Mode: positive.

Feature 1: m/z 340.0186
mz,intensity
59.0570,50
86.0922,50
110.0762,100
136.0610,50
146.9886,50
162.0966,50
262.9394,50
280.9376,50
Composition C8H16KNO9P+; not identified further. This ion alone may not settle the call. Much of the strong signal is not assigned to this ion. RT = 7.7 min

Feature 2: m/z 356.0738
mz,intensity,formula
70.0600,12,
76.0374,100,
76.0460,25,
84.0406,12,
84.0484,12,
84.0819,37,C5H10N+
85.0821,25,
97.0188,12,
97.0271,12,
123.9983,12,
124.0077,12,
130.0542,25,
136.0577,25,
137.0709,25,C7H9N2O+
181.0253,49,C7H5N2O4+
184.9677,12,
190.0069,12,
199.0691,12,
209.0063,12,
209.0246,25,
227.0289,37,C8H7N2O6+
281.0319,25,C9H13O8S+ loss of CH5N3O
Best ion formula, uncertain: C10H18N3O9S+. RT = 7.7 min

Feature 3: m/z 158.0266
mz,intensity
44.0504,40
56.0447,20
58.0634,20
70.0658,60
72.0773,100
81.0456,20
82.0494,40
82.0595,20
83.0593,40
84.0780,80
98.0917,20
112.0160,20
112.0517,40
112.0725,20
Small ions: 81.0456 C4H5N2+, 70.0658 C4H8N+, 44.0504 C2H6N+. Possible markers: 70.0658 (proline immonium). The spectrum may be mixed. RT = 7.8 min

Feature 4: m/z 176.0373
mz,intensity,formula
56.0457,19,
58.9944,19,C2H3S+
61.0102,19,C2H5S+
67.0421,37,
70.0623,37,
71.0657,37,
72.0523,19,
74.0036,19,
84.0458,19,C4H6NO+ loss of C2H4O2S
85.0095,37,C4H5S+ loss of C2H5NO3
86.0114,19,
100.0161,75,
102.0358,19,C4H8NS+ loss of C2H2O3
112.0205,100,C5H6NS+ loss of CH2O2 + H2O
130.0366,37,
146.0293,19,
158.0290,19,
Best ion formula, uncertain: C6H10NO3S+. This spectrum alone may not be enough to confirm it. RT = 7.8 min.
Candidates for C6H9NO3S [M+H]+, with the chance of each: 2-acetyl-1,3-thiazolidine-4-carboxylic acid, CC(=O)C1NC(C(=O)O)CS1: 10% | something else: 90%

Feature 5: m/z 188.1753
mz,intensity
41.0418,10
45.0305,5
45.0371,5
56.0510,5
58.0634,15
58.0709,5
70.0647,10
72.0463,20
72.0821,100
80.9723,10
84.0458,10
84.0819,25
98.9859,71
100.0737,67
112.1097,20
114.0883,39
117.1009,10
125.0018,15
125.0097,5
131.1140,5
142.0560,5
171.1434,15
C9H22N3O+; most likely C9H21N3O as [M+H]+. No structure assigned. Much of the strong signal is not assigned to this ion. RT = 7.8 min

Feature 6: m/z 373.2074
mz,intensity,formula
70.0670,76,
73.0445,11,
84.0406,22,
84.0806,73,C5H10N+
96.0579,11,
101.1054,11,
129.0641,11,
129.0945,22,
130.0847,22,
148.0485,11,
176.0851,11,
181.0858,11,C10H13O3+
181.1009,22,C14H13+
209.0794,11,
209.1058,11,C14H13N2+
209.1180,11,C12H17O3+
226.1130,11,
226.1638,33,
227.1263,11,
245.1121,100,C10H17N2O5+
355.1923,44,
355.2135,44,
Best ion formula, uncertain: C16H29N4O6+. RT = 7.8 min.
Candidates for C16H28N4O6 [M+H]+, with the chance of each: Lys-Pro-Glu, NCCCCC(N)C(=O)N1CCCC1C(=O)NC(CCC(=O)O)C(=O)O: 15% | something else: 85%

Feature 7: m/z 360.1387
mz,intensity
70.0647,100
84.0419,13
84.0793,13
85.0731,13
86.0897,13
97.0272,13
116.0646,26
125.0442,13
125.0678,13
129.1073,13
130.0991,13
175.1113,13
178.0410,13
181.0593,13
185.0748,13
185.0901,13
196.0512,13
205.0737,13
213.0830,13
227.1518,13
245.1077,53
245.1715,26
Small ions: 84.0793 C5H10N+, 70.0647 C4H8N+. Possible markers: 70.0647 (proline immonium). RT = 7.8 min

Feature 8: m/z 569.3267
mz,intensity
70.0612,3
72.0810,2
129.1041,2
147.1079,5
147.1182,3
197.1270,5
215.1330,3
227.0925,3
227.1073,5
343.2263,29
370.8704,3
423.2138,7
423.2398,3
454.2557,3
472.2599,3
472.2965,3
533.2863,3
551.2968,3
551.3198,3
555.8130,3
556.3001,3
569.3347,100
Tentative formulas, best first: C35H42FN4O2+ (74% of fragment height). Mass differences fit H2O to 551.3198. Small ions: 72.0810 C4H10N+. RT = 7.8 min

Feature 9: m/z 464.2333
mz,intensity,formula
70.0623,4,
84.0792,4,
87.0571,4,
126.0581,34,
129.0976,12,
130.0862,4,
136.0462,4,
138.0498,4,
139.0787,4,
147.1112,4,
157.0975,4,
204.0806,8,C15H10N+
209.0833,8,
209.0996,8,
216.0117,8,
226.1298,12,
243.1359,12,
244.1295,16,C10H18N3O4+
261.1558,100,C10H21N4O4+
344.1899,8,
447.2087,8,C18H31N4O9+ loss of NH3
464.2380,19,precursor
Best ion formula, uncertain: C18H34N5O9+. RT = 7.8 min.
Candidates for C18H33N5O9 [M+H]+, with the chance of each: CC(=O)NC1C(NC(=O)CC(N)C(=O)NC(CCCCN)C(=O)O)OC(CO)C(O)C1O (in silico): 11% | CC(=O)NC1C(NC(=O)CC(NC(=O)C(N)CCCCN)C(=O)O)OC(CO)C(O)C1O (in silico): 3% | something else: 86%

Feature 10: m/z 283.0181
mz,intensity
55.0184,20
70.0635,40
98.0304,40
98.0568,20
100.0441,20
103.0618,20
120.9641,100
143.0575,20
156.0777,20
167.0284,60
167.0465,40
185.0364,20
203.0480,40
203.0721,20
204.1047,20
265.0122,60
Mass differences fit C6H10O5 to 120.9641. Small ions: 55.0184 C3H3O+. RT = 7.8 min

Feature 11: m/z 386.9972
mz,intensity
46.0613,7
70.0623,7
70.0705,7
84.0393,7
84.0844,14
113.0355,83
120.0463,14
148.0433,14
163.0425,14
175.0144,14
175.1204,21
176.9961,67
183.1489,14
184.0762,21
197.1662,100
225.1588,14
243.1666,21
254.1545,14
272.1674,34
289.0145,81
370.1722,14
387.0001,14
Best ion formula, uncertain: C9H13N2O11P2+. This ion alone may not settle the call. Much of the strong signal is not assigned to this ion. The spectrum may be mixed. RT = 7.8 min

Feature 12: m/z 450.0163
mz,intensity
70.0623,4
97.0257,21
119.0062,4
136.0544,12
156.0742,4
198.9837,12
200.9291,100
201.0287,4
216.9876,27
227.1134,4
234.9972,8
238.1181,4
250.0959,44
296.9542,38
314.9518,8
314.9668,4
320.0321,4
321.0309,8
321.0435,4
[M+Na]+ of C10H15N5O10P2, probably Adenosine 5'-diphosphate, Nc1ncnc2c1ncn2C1OC(COP(=O)(O)OP(=O)(O)O)C(O)C1O. RT = 7.8 min

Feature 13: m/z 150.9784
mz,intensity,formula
43.0176,100,C2H3O+
62.9640,100,C2K+ loss of C3H4O3
80.9697,100,
94.9921,100,
Best ion formula, uncertain: C5H4KO3+. This ion alone may not settle the call. RT = 7.8 min

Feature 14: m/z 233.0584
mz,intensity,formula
43.0536,6,C3H7+
56.0457,6,
57.0305,6,
68.0504,24,C4H6N+
70.0635,6,
78.0317,6,
80.0493,18,C5H6N+
81.0570,12,
84.0458,6,C4H6NO+
84.0806,12,C5H10N+
86.0049,24,C3H4NS+
97.0091,12,C5H5S+
97.0714,12,
98.9844,6,
100.0161,6,
112.0220,100,C5H6NS+
125.0725,99,
151.0506,12,C7H7N2O2+ loss of CH6O2S
153.0659,12,C7H9N2O2+ loss of CH4O2S
161.0891,12,
162.0912,18,
169.0578,30,
Best ion formula, uncertain: C8H13N2O4S+. This spectrum alone may not be enough to confirm it. RT = 7.8 min

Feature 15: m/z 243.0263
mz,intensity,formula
41.0418,8,
43.0176,43,C2H3O+
45.0314,4,
53.0395,8,C4H5+
55.0174,13,C3H3O+
57.0358,26,
58.0645,4,
61.0223,4,
69.0346,17,C4H5O+
69.0404,4,
70.0635,4,
71.0171,8,
71.0515,17,
73.0241,8,
74.0194,4,
80.9685,17,
81.0304,13,
81.0368,4,
85.0290,13,C4H5O2+
97.0271,81,C5H5O2+
98.9844,100,H4O4P+
99.0390,21,
C6H12O8P+; most likely C6H11O8P as [M+H]+. No structure assigned. RT = 7.8 min.
Candidates, with the chance of each: fructose 1-phosphate, O=C(COP(=O)(O)O)C(O)C(O)C(O)CO as [M+H-H2O]+: 15% | O=C1COP(=O)(O)OCC(O)C(O)C1O as [M+H]+: 9% | something else: 76%

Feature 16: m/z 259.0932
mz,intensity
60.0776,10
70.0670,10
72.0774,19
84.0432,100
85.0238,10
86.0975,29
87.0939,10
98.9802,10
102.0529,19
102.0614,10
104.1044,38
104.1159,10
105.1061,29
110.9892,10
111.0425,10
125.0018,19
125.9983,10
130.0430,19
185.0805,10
Composition C10H15N2O6+; not identified further. This ion alone may not settle the call. RT = 7.8 min

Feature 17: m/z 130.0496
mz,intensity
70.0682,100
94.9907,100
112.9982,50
Best ion formula, uncertain: C5H8NO3+. Much of the strong signal is not assigned to this ion. RT = 7.8 min

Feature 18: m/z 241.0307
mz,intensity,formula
74.0024,60,
74.0206,60,
84.0445,40,C4H6NO+
98.9690,20,
98.9788,40,
104.9909,20,
120.0048,60,
120.0140,100,
122.0236,60,C6H4NO2+
122.0329,40,
151.9742,20,
Composition C6H13N2O4S2+; not identified further. Likely class: Carboxylic acids and derivatives. The spectrum may be mixed. RT = 7.8 min

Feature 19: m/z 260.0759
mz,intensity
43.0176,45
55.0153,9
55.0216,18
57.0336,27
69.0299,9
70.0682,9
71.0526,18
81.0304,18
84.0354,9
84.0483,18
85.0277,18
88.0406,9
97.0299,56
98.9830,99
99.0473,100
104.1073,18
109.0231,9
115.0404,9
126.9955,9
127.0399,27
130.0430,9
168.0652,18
Composition C10H14NO7+; not identified further. This ion alone may not settle the call. Much of the strong signal is not assigned to this ion. The spectrum may be mixed. RT = 7.8 min

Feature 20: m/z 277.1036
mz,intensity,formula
56.0489,4,
84.0432,100,C4H6NO+
85.0277,4,
102.0528,19,
130.0494,39,C5H8NO3+
148.0622,9,
168.0671,8,
196.0551,2,
214.0686,3,
[M+H]+ of C10H16N2O7, probably .gamma.-Glutamyl-L-glutamic Acid, NC(CCC(=O)NC(CCC(=O)O)C(=O)O)C(=O)O. Likely class: Carboxylic acids and derivatives. RT = 7.8 min.
Candidates for C10H16N2O7 [M+H]+, with the chance of each: .gamma.-Glutamyl-L-glutamic Acid, NC(CCC(=O)NC(CCC(=O)O)C(=O)O)C(=O)O: 83% | Glu-glu, NC(CCC(=O)O)C(=O)NC(CCC(=O)O)C(=O)O: 5% | something else: 12%

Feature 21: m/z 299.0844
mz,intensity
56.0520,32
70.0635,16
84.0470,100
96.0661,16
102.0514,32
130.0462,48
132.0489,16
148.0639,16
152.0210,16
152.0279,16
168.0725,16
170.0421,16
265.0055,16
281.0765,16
Composition C10H16N2NaO7+; not identified further. This ion alone may not settle the call. RT = 7.8 min

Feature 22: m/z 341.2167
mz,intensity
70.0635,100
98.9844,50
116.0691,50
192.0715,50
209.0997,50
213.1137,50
Best ion formula, uncertain: C16H29N4O4+. This scan alone may not settle the call. RT = 7.8 min

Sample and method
Organism: Homo sapiens
MS platform: ABI Sciex 6600 TripleTOF
Study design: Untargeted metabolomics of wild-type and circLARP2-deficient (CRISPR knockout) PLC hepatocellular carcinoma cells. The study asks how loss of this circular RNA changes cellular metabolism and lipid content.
Material: Cultured cells
Strain: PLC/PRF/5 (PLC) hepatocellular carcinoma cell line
Genotype: circLARP2 knockout
Sample: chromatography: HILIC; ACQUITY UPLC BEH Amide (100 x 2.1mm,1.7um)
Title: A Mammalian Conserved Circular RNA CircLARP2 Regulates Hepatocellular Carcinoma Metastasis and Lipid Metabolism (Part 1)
